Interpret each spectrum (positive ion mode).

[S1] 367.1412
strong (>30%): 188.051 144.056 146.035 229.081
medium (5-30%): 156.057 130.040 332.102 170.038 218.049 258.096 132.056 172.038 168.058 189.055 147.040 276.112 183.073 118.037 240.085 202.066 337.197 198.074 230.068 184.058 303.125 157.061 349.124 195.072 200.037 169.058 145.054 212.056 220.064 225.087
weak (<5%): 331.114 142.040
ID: Losses from the precursor: H2O + NH3 to 332.102. Fragments with one fitting formula: 130.040 C7H4N3+. It comes off at 0.9 min.

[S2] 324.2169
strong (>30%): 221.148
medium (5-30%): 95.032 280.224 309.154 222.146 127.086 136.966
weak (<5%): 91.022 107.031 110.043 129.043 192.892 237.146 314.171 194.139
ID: Tentative composition C18H30NO4+. A better scan would help confirm this. Much of the strong signal is not assigned to this ion. It comes off at 2.3 min.

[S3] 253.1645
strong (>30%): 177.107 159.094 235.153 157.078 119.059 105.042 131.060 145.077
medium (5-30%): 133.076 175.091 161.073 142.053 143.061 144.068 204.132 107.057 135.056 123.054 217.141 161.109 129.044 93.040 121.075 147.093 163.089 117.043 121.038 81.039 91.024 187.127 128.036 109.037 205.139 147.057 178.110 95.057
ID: Losses from the precursor: H2O to 235.153. Fragments with one fitting formula: 133.076 C8H9N2+, 121.075 C7H9N2+. It comes off at 2.6 min.

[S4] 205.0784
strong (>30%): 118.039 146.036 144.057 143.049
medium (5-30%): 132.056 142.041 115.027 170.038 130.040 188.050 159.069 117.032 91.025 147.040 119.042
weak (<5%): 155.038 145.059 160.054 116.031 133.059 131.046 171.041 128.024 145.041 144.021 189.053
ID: Losses from the precursor: NH3 to 188.050. It comes off at 0.9 min.

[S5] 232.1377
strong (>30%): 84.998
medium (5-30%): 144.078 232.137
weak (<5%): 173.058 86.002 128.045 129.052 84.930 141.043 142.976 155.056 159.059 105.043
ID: Tentative formulas, best first: C11H22NO2S+ (score 0.15, explains 41%). It comes off at 0.7 min.

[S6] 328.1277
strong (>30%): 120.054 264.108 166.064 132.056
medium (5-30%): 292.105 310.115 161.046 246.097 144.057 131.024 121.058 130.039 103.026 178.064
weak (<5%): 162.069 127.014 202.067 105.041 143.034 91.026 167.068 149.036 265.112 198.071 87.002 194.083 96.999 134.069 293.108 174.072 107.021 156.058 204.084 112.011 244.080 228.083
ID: Tentative formulas, best first: C15H19N3NaO4+ (score 0.08, explains 82%). Losses from the precursor: 2 H2O to 292.105. Fragments with one fitting formula: 132.056 C7H6N3+, 130.039 C7H4N3+. It comes off at 0.5 min.

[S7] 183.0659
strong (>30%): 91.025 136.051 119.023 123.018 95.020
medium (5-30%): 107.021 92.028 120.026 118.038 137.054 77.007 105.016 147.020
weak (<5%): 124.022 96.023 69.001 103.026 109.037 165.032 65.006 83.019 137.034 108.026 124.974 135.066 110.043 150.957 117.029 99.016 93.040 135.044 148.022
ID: Reads as inorganic or metal-containing ion. A better scan would help confirm this. Confidence 0.78. It comes off at 0.4 min.

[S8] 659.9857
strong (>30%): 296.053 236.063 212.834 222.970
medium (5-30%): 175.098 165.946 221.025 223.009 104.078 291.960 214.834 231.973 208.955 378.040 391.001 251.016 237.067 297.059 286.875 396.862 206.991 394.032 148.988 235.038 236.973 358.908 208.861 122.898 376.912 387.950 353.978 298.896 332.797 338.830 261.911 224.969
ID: Reads as inorganic or metal-containing ion. Confidence 0.80. It comes off at 0.3 min.

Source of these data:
Organism: Lactarius rubrilacteus
MS platform: impact HD
Study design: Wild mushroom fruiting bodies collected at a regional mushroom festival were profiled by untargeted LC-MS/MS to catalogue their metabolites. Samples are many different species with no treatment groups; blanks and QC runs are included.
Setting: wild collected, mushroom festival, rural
Material: mushroom fruiting body tissue
Extract: methanol
Title: Mount Pisgah Mushrooms 2019 Samples
